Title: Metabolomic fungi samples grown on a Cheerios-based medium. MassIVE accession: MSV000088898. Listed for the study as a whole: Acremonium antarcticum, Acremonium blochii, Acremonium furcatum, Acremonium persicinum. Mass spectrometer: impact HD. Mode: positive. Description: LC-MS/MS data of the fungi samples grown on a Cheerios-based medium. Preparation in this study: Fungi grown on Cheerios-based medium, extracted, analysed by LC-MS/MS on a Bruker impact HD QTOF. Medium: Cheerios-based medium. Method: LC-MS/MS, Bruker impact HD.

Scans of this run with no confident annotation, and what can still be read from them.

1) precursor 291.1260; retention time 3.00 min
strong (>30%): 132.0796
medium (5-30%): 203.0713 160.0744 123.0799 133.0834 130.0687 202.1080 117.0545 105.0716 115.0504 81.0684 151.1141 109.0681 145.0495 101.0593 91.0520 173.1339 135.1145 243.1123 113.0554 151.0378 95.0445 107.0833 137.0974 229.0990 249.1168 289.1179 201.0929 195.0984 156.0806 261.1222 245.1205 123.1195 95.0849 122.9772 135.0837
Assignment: Small ions: 156.0806 C11H10N+, 132.0796 C9H10N+, 117.0545 C5H9O3+, 101.0593 C5H9O2+, 95.0849 C7H11+.

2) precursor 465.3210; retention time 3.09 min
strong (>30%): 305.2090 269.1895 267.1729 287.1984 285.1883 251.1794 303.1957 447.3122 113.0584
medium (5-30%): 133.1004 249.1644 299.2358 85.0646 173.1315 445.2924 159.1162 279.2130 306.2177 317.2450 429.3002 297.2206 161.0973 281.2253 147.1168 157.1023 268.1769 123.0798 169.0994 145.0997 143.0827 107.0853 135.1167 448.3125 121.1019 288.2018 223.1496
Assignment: Best ion formula, uncertain: C27H45O6+. Class: Steroids and steroid derivatives. Confidence 0.80.
Chance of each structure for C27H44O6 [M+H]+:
  atroviolacegenin, CC1C2C(CC3C4CC(O)C5CC(O)C(O)CC5(C)C4CCC32C)OC12CCC(CO)CO2: 0.22
  CC1CCC2(OC1)OC1C(O)C3C4CCC5C(O)C(O)C(O)CC5(C)C4CCC3(C)C1C2C: 0.03
  not listed: 0.75
Peak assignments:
  m/z 85.0646 C5H9O+
  m/z 107.0853 C8H11+
  m/z 113.0584 C6H9O2+
  m/z 133.1004 C10H13+
  m/z 135.1167 C10H15+
  m/z 145.0997 C11H13+
  m/z 147.1168 C11H15+
  m/z 159.1162 C12H15+
  m/z 173.1315 C13H17+
  m/z 251.1794 C19H23+
  m/z 287.1984 C19H27O2+
  m/z 299.2358 C21H31O+
  m/z 303.1957 C19H27O3+
  m/z 305.2090 C19H29O3+
  m/z 306.2177 C19H30O3+•
  m/z 317.2450 C21H33O2+
  m/z 429.3002 C27H41O4+ (loss of 2 H2O)

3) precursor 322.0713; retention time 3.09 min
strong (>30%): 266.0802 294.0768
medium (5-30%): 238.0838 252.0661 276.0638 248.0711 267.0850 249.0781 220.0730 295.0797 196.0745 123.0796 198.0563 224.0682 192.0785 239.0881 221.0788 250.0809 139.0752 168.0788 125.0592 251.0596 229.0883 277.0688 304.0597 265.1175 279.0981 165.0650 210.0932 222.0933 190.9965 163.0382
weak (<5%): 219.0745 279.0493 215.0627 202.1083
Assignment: Best ion formula, uncertain: C18H12NO5+.

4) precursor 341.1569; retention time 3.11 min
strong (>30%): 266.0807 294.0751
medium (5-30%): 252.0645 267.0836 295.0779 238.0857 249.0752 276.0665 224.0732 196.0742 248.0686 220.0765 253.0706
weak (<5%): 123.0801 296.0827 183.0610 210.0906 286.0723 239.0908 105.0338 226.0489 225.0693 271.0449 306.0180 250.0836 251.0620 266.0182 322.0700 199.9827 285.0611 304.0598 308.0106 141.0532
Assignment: Best ion formula, uncertain: C15H26NaO7+. The call may need more than this one scan. Much of the strong signal is not assigned to this ion.

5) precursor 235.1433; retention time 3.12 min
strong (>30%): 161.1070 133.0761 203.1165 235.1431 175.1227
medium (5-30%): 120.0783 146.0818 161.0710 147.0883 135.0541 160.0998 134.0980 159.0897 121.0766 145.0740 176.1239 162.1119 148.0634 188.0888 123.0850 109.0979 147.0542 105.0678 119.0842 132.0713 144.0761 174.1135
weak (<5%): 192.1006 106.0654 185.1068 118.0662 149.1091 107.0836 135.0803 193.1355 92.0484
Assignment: Best ion formula, uncertain: C13H19N2O2+. The call may need more than this one scan. Confidence 0.78.
Chance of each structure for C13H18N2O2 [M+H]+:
  Fungerin, COC(=O)C=Cc1ncn(C)c1CC=C(C)C: 0.38
  not listed: 0.62
Peak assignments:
  m/z 92.0484 C6H6N+
  m/z 106.0654 C7H8N+
  m/z 119.0842 C9H11+
  m/z 133.0761 C8H9N2+
  m/z 135.0541 C7H7N2O+
  m/z 147.0542 C8H7N2O+ (loss of C5H12O)
  m/z 161.0710 C9H9N2O+ (loss of C4H10O)
  m/z 161.1070 C10H13N2+ (loss of C3H6O2)
  m/z 175.1227 C11H15N2+ (loss of C2H4O2)
  m/z 185.1068 C12H13N2+ (loss of CH6O2)
  m/z 192.1006 C11H14NO2+ (loss of C2H5N)
  m/z 203.1165 C12H15N2O+ (loss of CH4O)
  m/z 235.1431 C13H19N2O2+ (precursor)

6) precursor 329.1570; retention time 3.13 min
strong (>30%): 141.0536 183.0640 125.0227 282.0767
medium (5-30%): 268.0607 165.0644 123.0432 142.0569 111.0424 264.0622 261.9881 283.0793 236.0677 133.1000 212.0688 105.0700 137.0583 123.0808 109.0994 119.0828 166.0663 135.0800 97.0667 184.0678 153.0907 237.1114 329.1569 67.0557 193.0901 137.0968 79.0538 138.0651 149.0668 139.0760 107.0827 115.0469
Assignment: Small ions: 138.0651 C6H8N3O+, 135.0800 C9H11O+, 133.1000 C10H13+, 105.0700 C8H9+, 79.0538 C6H7+.

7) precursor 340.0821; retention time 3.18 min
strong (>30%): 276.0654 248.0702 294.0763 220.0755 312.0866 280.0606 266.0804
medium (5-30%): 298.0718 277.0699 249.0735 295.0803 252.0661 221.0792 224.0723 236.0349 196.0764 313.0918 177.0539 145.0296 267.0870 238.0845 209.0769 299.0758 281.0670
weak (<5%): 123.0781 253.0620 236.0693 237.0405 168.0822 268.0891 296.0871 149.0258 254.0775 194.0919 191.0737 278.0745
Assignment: Best ion formula, uncertain: C18H14NO6+. Confidence 0.53.
Peak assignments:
  m/z 177.0539 C10H9O3+
  m/z 220.0755 C15H10NO+
  m/z 238.0845 C15H12NO2+
  m/z 248.0702 C16H10NO2+ (loss of C2H4O4)
  m/z 266.0804 C16H12NO3+ (loss of C2H2O3)
  m/z 276.0654 C17H10NO3+ (loss of CH2O2 + H2O)
  m/z 280.0606 C16H10NO4+ (loss of C2H4O2)
  m/z 294.0763 C17H12NO4+ (loss of CH2O2)
  m/z 312.0866 C17H14NO5+ (loss of CO)

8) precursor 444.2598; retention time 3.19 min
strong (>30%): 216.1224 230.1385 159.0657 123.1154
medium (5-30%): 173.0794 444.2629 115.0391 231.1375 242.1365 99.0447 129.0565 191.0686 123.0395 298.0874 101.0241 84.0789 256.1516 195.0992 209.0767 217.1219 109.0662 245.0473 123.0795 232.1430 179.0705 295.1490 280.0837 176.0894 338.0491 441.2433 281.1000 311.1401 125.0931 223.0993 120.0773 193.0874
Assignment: Best ion formula, uncertain: C22H38NO8+. Confidence 0.69.
Chance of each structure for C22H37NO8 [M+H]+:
  CCOC(=O)CCC(=O)OCCN1C(C)(C)CC(OC(=O)CCC(=O)OC)CC1(C)C (in silico): 0.12
  not listed: 0.88
Peak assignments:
  m/z 115.0391 C5H7O3+
  m/z 123.1154 C9H15+
  m/z 129.0565 C9H7N+•
  m/z 173.0794 C8H13O4+
  m/z 179.0705 C10H11O3+
  m/z 191.0686 C11H11O3+
  m/z 216.1224 C10H18NO4+
  m/z 217.1219 C14H17O2+
  m/z 230.1385 C11H20NO4+
  m/z 231.1375 C15H19O2+
  m/z 242.1365 C12H20NO4+

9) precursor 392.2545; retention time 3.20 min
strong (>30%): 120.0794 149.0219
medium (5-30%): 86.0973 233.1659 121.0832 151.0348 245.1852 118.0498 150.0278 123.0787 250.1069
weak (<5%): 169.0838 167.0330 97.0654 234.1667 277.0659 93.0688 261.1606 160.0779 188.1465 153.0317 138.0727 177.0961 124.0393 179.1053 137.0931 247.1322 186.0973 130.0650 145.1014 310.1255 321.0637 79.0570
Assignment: Ion C21H34N3O4+, likely [M+H]+ of C21H33N3O4; structure open. Class: Polypeptides. Confidence 0.94.
Chance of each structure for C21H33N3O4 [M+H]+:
  Phe-Leu-Ile, CCC(C)C(NC(=O)C(CC(C)C)NC(=O)C(N)Cc1ccccc1)C(=O)O: 0.04
  Phe-Ile-Leu, CCC(C)C(NC(=O)C(N)Cc1ccccc1)C(=O)NC(CC(C)C)C(=O)O: 0.04
  Ile-Phe-Ile, CCC(C)C(N)C(=O)NC(Cc1ccccc1)C(=O)NC(C(=O)O)C(C)CC: 0.04
  Leu-Phe-Leu, CC(C)CC(N)C(=O)NC(Cc1ccccc1)C(=O)NC(CC(C)C)C(=O)O: 0.04
  not listed: 0.84
Peak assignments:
  m/z 93.0688 C7H9+
  m/z 118.0498 C4H8NO3+
  m/z 120.0794 C8H10N+
  m/z 149.0219 C8H5O3+
  m/z 167.0330 C8H7O4+
  m/z 245.1852 C12H25N2O3+
  m/z 250.1069 C13H16NO4+

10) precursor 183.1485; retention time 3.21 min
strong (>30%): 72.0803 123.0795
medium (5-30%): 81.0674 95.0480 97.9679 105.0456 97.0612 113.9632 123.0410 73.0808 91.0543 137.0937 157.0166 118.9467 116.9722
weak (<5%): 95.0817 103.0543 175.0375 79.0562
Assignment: Ion formula C10H19N2O+; adduct and structure open. A better scan would help confirm this. Confidence 0.94.
Peak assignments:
  m/z 72.0803 C4H10N+
  m/z 91.0543 C7H7+ (loss of C3H12N2O)
  m/z 95.0480 C6H7O+ (loss of C4H12N2)

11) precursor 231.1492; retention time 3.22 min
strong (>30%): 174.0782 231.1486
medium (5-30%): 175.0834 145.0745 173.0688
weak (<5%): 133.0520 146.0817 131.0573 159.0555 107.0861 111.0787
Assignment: Formula candidates: C14H19N2O+ (score 0.69, explains 48%). Top candidate: [M+H]+ of C14H18N2O. Small ions: 145.0745 C9H9N2+.

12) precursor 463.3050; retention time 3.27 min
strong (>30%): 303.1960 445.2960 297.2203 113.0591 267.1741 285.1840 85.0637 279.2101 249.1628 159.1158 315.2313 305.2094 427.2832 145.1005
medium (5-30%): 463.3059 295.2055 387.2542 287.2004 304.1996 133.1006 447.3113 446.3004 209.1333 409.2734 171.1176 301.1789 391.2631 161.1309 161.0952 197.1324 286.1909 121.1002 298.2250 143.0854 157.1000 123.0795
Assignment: Ion C27H43O6+, likely [M+H]+ of C27H42O6; structure open. Confidence 0.73.
Peak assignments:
  m/z 85.0637 C5H9O+
  m/z 113.0591 C6H9O2+
  m/z 121.1002 C9H13+
  m/z 133.1006 C10H13+
  m/z 143.0854 C11H11+
  m/z 145.1005 C11H13+
  m/z 157.1000 C12H13+
  m/z 159.1158 C12H15+
  m/z 161.0952 C11H13O+
  m/z 161.1309 C12H17+
  m/z 197.1324 C15H17+
  m/z 249.1628 C19H21+
  m/z 285.1840 C19H25O2+
  m/z 286.1909 C19H26O2+•
  m/z 287.2004 C19H27O2+
  m/z 297.2203 C21H29O+
  m/z 301.1789 C19H25O3+
  m/z 305.2094 C19H29O3+
  m/z 315.2313 C21H31O2+
  m/z 391.2631 C27H35O2+ (loss of H8O4)
  m/z 409.2734 C27H37O3+ (loss of 3 H2O)
  m/z 427.2832 C27H39O4+ (loss of 2 H2O)
  m/z 463.3059 C27H43O6+ (precursor)

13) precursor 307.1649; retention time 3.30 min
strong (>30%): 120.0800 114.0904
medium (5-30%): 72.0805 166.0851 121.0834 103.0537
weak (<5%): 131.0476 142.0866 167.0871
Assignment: Tentatively Acetyl-valyl-phenylalanine, CC(=O)NC(C(=O)NC(Cc1ccccc1)C(=O)O)C(C)C or a related isomer (C16H22N2O4, [M+H]+). Confidence 0.53.
Chance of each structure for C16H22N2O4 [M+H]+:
  Acetyl-valyl-phenylalanine, CC(=O)NC(C(=O)NC(Cc1ccccc1)C(=O)O)C(C)C: 0.53
  not listed: 0.47
Peak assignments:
  m/z 72.0805 C4H10N+
  m/z 103.0537 C8H7+
  m/z 114.0904 C6H12NO+
  m/z 120.0800 C8H10N+
  m/z 131.0476 C9H7O+
  m/z 166.0851 C9H12NO2+

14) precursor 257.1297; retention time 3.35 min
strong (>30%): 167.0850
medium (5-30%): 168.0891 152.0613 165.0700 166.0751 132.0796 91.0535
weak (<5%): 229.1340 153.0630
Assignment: Formula candidates: C13H22O3P+ (score 0.24, explains 56%); C18H18Na+ (score 0.09, explains 56%). Small ions: 165.0700 C13H9+, 91.0535 C7H7+.

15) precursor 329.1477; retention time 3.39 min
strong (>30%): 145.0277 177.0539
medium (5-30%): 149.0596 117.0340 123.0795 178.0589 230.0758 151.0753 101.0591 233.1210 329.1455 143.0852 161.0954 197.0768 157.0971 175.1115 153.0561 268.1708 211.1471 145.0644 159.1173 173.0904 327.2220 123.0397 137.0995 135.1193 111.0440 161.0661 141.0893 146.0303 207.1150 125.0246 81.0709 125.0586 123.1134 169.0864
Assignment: Ion C16H22N2NaO4+, likely [M+Na]+ of C16H22N2O4; structure open. This ion alone may not settle the call. Confidence 0.80.
Peak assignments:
  m/z 101.0591 C5H9O2+
  m/z 111.0440 C6H7O2+
  m/z 125.0586 C7H9O2+
  m/z 143.0852 C11H11+
  m/z 145.0277 C9H5O2+
  m/z 145.0644 C10H9O+
  m/z 149.0596 C9H9O2+
  m/z 151.0753 C9H11O2+
  m/z 161.0954 C11H13O+
  m/z 173.0904 C7H13N2O3+
  m/z 175.1115 C12H15O+
  m/z 177.0539 C10H9O3+
  m/z 197.0768 C8H14NaO4+
  m/z 329.1455 C16H22N2NaO4+ (precursor)
